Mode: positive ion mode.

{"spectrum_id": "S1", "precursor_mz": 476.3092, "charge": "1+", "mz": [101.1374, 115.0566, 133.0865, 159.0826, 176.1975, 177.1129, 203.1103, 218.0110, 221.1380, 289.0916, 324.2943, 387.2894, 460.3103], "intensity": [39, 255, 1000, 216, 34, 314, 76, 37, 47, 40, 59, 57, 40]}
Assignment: Likely decaethylene glycol, OCCOCCOCCOCCOCCOCCOCCOCCOCCOCCO (C20H42O11, [M+NH4]+). This scan alone may not settle the call. (p = 0.72). RT 2.6 min.
Annotated peaks: 177.1129: C8H17O4+ (*CCOCCOCCOCCO); 133.0865: C6H13O3+ (*CCOCCOCCO)
Candidates for C20H42O11 [M+NH4]+, with the chance of each: 72% decaethylene glycol, OCCOCCOCCOCCOCCOCCOCCOCCOCCOCCO; 28% something else

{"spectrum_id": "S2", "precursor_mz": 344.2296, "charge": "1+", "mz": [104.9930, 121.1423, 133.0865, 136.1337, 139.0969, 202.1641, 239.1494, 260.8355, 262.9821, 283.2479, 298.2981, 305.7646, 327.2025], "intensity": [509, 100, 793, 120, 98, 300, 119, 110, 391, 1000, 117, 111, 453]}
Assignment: Composition C14H34NO8+; not identified further. This scan alone may not settle the call. RT 2.7 min.

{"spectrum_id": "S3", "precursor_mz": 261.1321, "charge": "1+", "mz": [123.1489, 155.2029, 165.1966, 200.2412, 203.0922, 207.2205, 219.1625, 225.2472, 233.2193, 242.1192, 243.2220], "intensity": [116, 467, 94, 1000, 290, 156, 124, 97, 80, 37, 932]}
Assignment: Tentative composition C10H22NaO6+. This scan alone may not settle the call. Some main peaks are unassigned, so the spectrum may be mixed. RT 2.5 min.

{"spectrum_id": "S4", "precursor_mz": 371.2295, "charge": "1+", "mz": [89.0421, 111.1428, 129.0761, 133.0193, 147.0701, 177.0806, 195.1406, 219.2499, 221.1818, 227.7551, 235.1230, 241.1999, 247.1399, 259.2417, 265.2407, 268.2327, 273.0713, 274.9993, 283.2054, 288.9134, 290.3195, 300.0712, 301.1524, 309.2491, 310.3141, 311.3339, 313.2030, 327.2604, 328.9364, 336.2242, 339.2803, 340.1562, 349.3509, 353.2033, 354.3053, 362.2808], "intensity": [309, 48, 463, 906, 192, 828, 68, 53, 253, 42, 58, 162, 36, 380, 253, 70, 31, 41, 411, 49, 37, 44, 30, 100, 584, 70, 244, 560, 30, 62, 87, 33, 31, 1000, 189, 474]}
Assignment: Composition C16H35O9+; not identified further. This scan alone may not settle the call. Some main peaks are unassigned, so the spectrum may be mixed. RT 2.6 min.

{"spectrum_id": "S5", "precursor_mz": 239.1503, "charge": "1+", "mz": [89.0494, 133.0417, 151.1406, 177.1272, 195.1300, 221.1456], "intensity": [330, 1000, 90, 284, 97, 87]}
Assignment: Composition C10H23O6+; not identified further. This scan alone may not settle the call. Some main peaks are unassigned, so the spectrum may be mixed. RT 2.4 min.

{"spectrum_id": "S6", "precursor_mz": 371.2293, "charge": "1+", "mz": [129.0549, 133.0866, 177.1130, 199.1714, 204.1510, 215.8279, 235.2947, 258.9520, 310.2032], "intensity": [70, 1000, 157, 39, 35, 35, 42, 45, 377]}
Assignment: [M+H]+ of C16H34O9; best candidate, uncertain: Octaethylene glycol, OCCOCCOCCOCCOCCOCCOCCOCCO. (p = 0.66). RT 2.4 min.
Annotated peaks: 177.1130: C8H17O4+; 133.0866: C6H13O3+; 129.0549: C6H9O3+
Candidates for C16H34O9 [M+H]+, with the chance of each: 66% Octaethylene glycol, OCCOCCOCCOCCOCCOCCOCCOCCO; 3% CCOCCOCCOCCOOCCOCCOCCOCCO; 31% something else

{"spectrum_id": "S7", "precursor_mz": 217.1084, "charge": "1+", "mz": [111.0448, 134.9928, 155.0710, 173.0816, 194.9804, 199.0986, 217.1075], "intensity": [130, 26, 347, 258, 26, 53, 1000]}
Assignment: Precursor loses H2O to 199.0986. Formula candidates: C10H17O5+ (score 0.88, explains 73%). Top candidate: [M+H]+ of C10H16O5. Under C10H17O5+: fragment formulas: 173.0816 C8H13O4+, 155.0710 C8H11O3+, 111.0448 C6H7O2+. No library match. RT 2.1 min.

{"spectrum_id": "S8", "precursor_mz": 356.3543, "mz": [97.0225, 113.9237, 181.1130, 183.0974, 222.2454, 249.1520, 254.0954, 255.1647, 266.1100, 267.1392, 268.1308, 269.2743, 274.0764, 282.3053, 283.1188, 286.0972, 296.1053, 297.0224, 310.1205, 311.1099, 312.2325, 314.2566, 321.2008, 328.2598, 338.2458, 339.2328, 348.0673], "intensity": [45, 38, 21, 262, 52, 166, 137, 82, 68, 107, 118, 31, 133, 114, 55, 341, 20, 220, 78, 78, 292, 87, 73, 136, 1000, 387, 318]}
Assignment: Tentative composition C22H46NO2+. Some main peaks are unassigned, so the spectrum may be mixed. RT 2.2 min.

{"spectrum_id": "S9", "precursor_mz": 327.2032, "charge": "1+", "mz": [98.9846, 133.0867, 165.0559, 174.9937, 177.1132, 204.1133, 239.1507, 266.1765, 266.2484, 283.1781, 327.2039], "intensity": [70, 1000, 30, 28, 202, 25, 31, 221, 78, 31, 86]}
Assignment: [M+H]+ of C14H30O8; best candidate, uncertain: heptaethylene glycol, OCCOCCOCCOCCOCCOCCOCCO. This scan alone may not settle the call. (p = 0.54). RT 2.4 min.
Annotated peaks: 327.2039: precursor; 177.1132: C8H17O4+; 133.0867: C6H13O3+
Candidates for C14H30O8 [M+H]+, with the chance of each: 54% heptaethylene glycol, OCCOCCOCCOCCOCCOCCOCCO; 46% something else

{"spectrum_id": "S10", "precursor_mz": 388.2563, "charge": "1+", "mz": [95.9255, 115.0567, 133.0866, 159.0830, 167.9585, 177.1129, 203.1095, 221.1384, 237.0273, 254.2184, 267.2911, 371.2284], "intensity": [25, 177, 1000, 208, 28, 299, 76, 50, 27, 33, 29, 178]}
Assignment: Likely Octaethylene glycol, OCCOCCOCCOCCOCCOCCOCCOCCO (C16H34O9, [M+NH4]+). This scan alone may not settle the call. (p = 0.72). RT 2.6 min.
Annotated peaks: 371.2284: C16H35O9+ loss of NH3; 177.1129: C8H17O4+ (*CCOCCOCCOCCO); 133.0866: C6H13O3+ (*CCOCCOCCO)
Candidates for C16H34O9 [M+NH4]+, with the chance of each: 72% Octaethylene glycol, OCCOCCOCCOCCOCCOCCOCCOCCO; 28% something else

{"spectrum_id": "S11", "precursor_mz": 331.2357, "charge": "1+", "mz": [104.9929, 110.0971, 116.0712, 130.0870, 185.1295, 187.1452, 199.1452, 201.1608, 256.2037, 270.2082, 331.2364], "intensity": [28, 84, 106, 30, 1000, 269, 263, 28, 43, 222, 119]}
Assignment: Formula candidates: C15H31N4O4+ (score 0.78, explains 91%). Top candidate: [M+H]+ of C15H30N4O4. Under C15H31N4O4+: fragments: 256.2037 C13H26N3O2+, 199.1452 C10H19N2O2+, 187.1452 C9H19N2O2+, 185.1295 C9H17N2O2+, 116.0712 C5H10NO2+, 110.0971 C7H12N+. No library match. RT 2.8 min.

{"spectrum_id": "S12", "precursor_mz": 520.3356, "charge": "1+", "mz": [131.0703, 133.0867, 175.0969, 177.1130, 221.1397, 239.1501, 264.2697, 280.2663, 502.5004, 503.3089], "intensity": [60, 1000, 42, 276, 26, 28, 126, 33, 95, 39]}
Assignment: Likely undecaethylene glycol, OCCOCCOCCOCCOCCOCCOCCOCCOCCOCCOCCO (C22H46O12, [M+NH4]+). Class: Organooxygen compounds. (p = 0.85). RT 2.3 min.
Annotated peaks: 264.2697: C18H34N+; 177.1130: C8H17O4+ (*CCOCCOCCOCCO); 175.0969: C8H15O4+; 133.0867: C6H13O3+ (*CCOCCOCCO); 131.0703: C6H11O3+
Candidates for C22H46O12 [M+NH4]+, with the chance of each: 85% undecaethylene glycol, OCCOCCOCCOCCOCCOCCOCCOCCOCCOCCOCCO; 15% something else

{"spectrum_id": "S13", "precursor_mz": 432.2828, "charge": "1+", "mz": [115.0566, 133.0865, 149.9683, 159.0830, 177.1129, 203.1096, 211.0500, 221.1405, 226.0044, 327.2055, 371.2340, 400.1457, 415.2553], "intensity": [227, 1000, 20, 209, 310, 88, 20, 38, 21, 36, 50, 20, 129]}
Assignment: Likely Nonaethylene glycol, OCCOCCOCCOCCOCCOCCOCCOCCOCCO (C18H38O10, [M+NH4]+). Class: Organooxygen compounds. (p = 0.78). RT 2.6 min.
Annotated peaks: 415.2553: C18H39O10+ loss of NH3; 177.1129: C8H17O4+ (*CCOCCOCCOCCO); 133.0865: C6H13O3+ (*CCOCCOCCO)
Candidates for C18H38O10 [M+NH4]+, with the chance of each: 78% Nonaethylene glycol, OCCOCCOCCOCCOCCOCCOCCOCCOCCO; 22% something else

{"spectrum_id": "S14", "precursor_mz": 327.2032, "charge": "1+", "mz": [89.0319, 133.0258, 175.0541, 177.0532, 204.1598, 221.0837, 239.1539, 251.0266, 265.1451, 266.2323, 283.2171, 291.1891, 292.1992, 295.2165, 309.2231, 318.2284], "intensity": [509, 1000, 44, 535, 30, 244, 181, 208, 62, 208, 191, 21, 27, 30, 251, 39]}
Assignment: Tentative composition C14H31O8+. This scan alone may not settle the call. Some main peaks are unassigned, so the spectrum may be mixed. RT 2.6 min.

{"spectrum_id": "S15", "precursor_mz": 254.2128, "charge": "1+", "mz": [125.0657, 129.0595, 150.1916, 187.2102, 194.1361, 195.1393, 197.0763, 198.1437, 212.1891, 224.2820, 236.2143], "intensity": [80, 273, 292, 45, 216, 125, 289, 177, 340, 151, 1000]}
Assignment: Tentative composition C15H28NO2+. Possibly formed in the source. Some main peaks are unassigned, so the spectrum may be mixed. RT 2.9 min.

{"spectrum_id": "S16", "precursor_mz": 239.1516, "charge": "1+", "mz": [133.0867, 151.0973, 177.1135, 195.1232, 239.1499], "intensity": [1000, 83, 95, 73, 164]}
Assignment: Fragments with one fitting formula: 151.0973 C6H15O4+, 133.0867 C6H13O3+. No confident formula. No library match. RT 2.3 min.

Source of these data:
Organism: Homo sapiens
MS platform: LTQ Orbitrap Velos
Material: cells
Strain: HEK293T
Treatment: viral protein NSP7 plasmid
Time: 48 h
Data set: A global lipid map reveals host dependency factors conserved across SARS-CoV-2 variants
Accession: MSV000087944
